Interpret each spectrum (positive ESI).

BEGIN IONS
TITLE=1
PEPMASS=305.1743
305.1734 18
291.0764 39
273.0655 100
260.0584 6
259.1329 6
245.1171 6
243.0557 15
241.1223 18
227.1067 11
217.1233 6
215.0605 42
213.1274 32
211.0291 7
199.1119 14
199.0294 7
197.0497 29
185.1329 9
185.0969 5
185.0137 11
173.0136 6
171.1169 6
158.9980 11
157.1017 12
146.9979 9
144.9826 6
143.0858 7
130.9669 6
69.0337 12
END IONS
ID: Composition C18H25O4+; not identified further. A better scan would help confirm this. Some main peaks are unassigned, so the spectrum may be mixed. Elutes at 773 s.

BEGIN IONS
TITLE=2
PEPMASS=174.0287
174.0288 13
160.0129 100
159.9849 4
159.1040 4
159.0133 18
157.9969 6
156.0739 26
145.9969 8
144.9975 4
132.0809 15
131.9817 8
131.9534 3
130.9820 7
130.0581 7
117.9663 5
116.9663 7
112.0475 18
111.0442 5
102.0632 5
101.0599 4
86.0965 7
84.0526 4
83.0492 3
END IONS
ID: No confident formula. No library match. Elutes at 759 s.

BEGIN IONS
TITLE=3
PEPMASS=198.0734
184.0509 5
181.0668 17
180.1105 9
180.1023 6
180.0635 28 C7H11NNaO3+
179.9941 6
165.9785 7
163.1486 6
140.0731 44
138.0998 5
138.0916 5
127.9023 4
116.0704 5 C5H10NO2+
91.0543 5 C7H7+
85.0649 100 C5H9O+
83.0856 7 C6H11+
82.9198 4
71.0494 4
67.0544 16 C5H7+
57.0701 4 C4H9+
56.0388 5
END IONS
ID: Ion formula probably C7H13NNaO4+. Confidence 0.59. Elutes at 734 s.

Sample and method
Instrument: Q Exactive HF
Method: LC-HRMS Q Exactive HF, positive mode
Extract: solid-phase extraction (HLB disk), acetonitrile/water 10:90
Setting: river, Luxembourg monitoring
Material: river surface water
Study: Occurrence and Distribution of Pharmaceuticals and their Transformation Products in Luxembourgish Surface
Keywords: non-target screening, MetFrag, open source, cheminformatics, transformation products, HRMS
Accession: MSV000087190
